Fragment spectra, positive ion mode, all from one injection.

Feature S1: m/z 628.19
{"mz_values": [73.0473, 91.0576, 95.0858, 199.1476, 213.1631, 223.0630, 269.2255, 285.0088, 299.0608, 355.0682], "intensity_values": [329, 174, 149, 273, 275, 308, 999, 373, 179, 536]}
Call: Small ions: 95.0858 C7H11+. Retention time: 3517 s.

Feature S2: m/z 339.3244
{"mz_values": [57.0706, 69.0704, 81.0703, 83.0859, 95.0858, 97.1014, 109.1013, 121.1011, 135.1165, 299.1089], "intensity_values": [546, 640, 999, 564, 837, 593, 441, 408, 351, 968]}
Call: Small ions: 135.1165 C10H15+, 109.1013 C8H13+, 97.1014 C7H13+, 95.0858 C7H11+. Retention time: 3517 s.

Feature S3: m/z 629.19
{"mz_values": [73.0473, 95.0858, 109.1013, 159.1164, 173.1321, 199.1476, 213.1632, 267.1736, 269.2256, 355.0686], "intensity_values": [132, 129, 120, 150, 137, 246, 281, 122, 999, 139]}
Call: Small ions: 173.1321 C13H17+, 159.1164 C12H15+, 109.1013 C8H13+, 95.0858 C7H11+. Retention time: 3521 s.

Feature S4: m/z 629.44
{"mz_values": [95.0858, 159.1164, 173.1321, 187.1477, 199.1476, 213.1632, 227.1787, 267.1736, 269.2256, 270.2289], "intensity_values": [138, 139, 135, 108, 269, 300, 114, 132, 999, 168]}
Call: Small ions: 173.1321 C13H17+, 159.1164 C12H15+, 95.0858 C7H11+. Retention time: 3521 s.

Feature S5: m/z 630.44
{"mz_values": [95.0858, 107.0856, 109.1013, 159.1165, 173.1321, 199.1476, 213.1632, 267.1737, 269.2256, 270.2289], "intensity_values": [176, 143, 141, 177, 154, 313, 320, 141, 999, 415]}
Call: Small ions: 173.1321 C13H17+, 159.1165 C12H15+, 109.1013 C8H13+, 107.0856 C8H11+, 95.0858 C7H11+. Retention time: 3522 s.

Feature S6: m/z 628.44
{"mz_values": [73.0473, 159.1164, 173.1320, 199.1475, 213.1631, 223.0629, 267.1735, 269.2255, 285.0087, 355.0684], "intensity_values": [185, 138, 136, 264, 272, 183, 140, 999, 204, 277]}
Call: Small ions: 173.1320 C13H17+, 159.1164 C12H15+. Retention time: 3522 s.

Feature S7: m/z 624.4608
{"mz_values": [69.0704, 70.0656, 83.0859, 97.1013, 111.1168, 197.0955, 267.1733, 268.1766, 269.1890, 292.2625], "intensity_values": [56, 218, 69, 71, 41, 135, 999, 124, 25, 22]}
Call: Small ions: 97.1013 C7H13+, 83.0859 C6H11+. Retention time: 3524 s.

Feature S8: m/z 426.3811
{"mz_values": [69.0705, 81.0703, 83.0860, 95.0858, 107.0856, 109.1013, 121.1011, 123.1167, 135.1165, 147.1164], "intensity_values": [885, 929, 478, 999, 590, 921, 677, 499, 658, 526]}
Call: Small ions: 147.1164 C11H15+, 135.1165 C10H15+, 123.1167 C9H15+, 109.1013 C8H13+, 107.0856 C8H11+, 95.0858 C7H11+. Retention time: 3532 s.

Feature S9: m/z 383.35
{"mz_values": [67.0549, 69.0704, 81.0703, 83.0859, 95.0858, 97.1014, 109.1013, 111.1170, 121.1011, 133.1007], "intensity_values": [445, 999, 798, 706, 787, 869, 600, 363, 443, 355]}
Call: Small ions: 133.1007 C10H13+, 111.1170 C8H15+, 109.1013 C8H13+, 97.1014 C7H13+, 95.0858 C7H11+. Retention time: 3548 s.

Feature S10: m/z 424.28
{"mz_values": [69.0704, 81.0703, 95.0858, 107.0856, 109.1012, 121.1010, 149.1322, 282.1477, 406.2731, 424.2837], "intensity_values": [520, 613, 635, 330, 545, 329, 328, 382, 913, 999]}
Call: Small ions: 149.1322 C11H17+, 109.1012 C8H13+, 107.0856 C8H11+, 95.0858 C7H11+. Retention time: 3549 s.

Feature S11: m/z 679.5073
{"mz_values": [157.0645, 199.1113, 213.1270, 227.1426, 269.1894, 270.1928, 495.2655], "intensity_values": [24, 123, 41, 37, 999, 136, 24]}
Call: Not annotated. Retention time: 3552 s.

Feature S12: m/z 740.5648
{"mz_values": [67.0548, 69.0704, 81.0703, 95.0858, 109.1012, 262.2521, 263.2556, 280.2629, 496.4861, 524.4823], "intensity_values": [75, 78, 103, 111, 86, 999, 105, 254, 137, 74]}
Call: Small ions: 109.1012 C8H13+, 95.0858 C7H11+. Retention time: 3560 s.

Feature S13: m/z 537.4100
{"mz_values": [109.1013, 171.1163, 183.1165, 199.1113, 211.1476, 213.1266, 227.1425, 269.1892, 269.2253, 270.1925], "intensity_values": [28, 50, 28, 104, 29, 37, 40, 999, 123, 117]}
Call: Small ions: 171.1163 C13H15+. Retention time: 3562 s.

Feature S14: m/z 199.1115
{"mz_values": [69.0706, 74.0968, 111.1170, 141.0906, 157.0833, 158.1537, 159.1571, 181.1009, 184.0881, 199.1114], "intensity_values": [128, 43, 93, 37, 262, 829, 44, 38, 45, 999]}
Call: No annotation. Retention time: 3565 s.

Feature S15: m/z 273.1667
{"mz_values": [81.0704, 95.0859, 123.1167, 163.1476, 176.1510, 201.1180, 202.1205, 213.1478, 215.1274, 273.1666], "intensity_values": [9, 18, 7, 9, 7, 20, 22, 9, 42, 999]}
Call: Small ions: 163.1476 C12H19+, 123.1167 C9H15+. Retention time: 3569 s.

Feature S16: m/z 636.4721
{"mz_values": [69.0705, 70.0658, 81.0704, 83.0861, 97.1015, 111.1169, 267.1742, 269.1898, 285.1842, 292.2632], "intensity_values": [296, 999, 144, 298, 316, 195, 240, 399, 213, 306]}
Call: Small ions: 111.1169 C8H15+. Retention time: 3571 s.

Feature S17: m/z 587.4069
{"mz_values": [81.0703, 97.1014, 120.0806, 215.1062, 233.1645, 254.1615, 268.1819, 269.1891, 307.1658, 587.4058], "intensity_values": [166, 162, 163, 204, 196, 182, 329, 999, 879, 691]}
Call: Small ions: 120.0806 C8H10N+, 97.1014 C7H13+. Retention time: 3573 s.

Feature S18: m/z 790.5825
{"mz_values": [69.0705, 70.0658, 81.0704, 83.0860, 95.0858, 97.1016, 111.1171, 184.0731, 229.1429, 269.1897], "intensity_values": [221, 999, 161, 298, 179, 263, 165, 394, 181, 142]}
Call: Small ions: 111.1171 C8H15+, 95.0858 C7H11+. Retention time: 3574 s.

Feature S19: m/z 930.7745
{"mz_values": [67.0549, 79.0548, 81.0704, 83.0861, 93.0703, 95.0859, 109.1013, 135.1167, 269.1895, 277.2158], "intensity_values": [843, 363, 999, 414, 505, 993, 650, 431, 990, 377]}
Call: Best ion formula, uncertain: C57H102NO8+. Retention time: 3584 s.

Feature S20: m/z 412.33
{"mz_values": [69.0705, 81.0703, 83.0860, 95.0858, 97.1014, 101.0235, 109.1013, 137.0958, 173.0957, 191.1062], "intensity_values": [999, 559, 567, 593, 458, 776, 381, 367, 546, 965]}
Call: Small ions: 137.0958 C9H13O+, 109.1013 C8H13+, 101.0235 C4H5O3+, 97.1014 C7H13+, 95.0858 C7H11+. Retention time: 3593 s.

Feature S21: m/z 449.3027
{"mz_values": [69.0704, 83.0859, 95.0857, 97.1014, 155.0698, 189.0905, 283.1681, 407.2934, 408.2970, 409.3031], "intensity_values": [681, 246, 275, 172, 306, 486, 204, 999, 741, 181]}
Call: Small ions: 155.0698 C8H11O3+, 97.1014 C7H13+, 95.0857 C7H11+, 83.0859 C6H11+. Retention time: 3594 s.

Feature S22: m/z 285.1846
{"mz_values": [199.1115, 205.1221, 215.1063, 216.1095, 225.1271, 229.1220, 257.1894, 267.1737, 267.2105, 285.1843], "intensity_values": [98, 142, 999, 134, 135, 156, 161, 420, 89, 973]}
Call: Not annotated. Retention time: 3594 s.

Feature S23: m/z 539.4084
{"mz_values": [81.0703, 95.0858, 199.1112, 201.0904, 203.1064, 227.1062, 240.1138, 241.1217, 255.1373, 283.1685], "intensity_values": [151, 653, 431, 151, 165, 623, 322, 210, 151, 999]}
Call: Small ions: 95.0858 C7H11+. Retention time: 3601 s.

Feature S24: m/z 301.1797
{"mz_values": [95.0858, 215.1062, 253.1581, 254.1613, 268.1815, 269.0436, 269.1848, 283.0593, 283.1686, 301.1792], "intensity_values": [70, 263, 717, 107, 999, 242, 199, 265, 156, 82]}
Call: Small ions: 95.0858 C7H11+. Retention time: 3603 s.

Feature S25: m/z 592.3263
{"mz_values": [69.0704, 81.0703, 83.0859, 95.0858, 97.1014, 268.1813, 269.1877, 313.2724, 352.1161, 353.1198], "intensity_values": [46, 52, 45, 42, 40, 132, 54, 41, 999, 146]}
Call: Unknown. Retention time: 3606 s.

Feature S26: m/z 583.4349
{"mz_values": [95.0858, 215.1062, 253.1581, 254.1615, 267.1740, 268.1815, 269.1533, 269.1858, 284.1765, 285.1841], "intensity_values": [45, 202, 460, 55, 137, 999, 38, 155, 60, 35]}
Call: Unassigned. Retention time: 3611 s.

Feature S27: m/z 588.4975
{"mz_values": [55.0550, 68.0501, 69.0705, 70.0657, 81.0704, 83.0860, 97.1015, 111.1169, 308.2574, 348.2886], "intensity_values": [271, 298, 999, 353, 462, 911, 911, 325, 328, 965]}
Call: Small ions: 111.1169 C8H15+, 97.1015 C7H13+. Retention time: 3612 s.

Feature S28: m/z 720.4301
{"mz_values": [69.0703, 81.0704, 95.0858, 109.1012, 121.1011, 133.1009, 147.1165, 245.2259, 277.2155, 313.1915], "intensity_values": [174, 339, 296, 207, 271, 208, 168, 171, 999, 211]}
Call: Small ions: 147.1165 C11H15+, 133.1009 C10H13+, 109.1012 C8H13+, 95.0858 C7H11+. Retention time: 3616 s.

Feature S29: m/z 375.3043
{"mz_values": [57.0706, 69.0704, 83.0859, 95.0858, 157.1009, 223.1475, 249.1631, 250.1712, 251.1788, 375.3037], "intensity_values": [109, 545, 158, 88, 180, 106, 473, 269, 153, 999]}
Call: Small ions: 157.1009 C12H13+, 95.0858 C7H11+. Retention time: 3619 s.

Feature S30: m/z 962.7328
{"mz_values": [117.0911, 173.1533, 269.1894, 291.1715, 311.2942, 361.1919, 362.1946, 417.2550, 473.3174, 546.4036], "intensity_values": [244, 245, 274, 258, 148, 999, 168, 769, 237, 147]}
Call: Small ions: 173.1533 C10H21O2+, 117.0911 C6H13O2+. Retention time: 3630 s.

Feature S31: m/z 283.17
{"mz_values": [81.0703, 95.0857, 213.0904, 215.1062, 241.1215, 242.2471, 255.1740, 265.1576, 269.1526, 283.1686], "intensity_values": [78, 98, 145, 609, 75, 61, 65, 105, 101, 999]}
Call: Small ions: 95.0857 C7H11+. Retention time: 3639 s.

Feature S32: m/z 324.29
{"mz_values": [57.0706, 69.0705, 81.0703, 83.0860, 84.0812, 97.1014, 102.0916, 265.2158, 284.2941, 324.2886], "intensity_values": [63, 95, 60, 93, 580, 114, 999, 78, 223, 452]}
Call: Small ions: 102.0916 C5H12NO+, 97.1014 C7H13+. Retention time: 3644 s.

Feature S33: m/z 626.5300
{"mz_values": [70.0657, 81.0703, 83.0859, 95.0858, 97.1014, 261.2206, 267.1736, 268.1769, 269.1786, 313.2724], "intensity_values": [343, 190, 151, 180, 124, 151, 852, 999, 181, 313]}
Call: Small ions: 97.1014 C7H13+, 95.0858 C7H11+. Retention time: 3645 s.

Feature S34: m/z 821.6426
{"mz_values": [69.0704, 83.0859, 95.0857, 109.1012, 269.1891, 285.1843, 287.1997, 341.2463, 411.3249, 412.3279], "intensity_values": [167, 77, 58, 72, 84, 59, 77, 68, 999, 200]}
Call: Possibly a dimer of the ion at 411.3249. Small ions: 109.1012 C8H13+, 95.0857 C7H11+, 83.0859 C6H11+. Retention time: 3645 s.

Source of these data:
Organism or sample type: Aspergillus wentii
Acquired on: Q Exactive
Data set: FAC-MS A terreus
MassIVE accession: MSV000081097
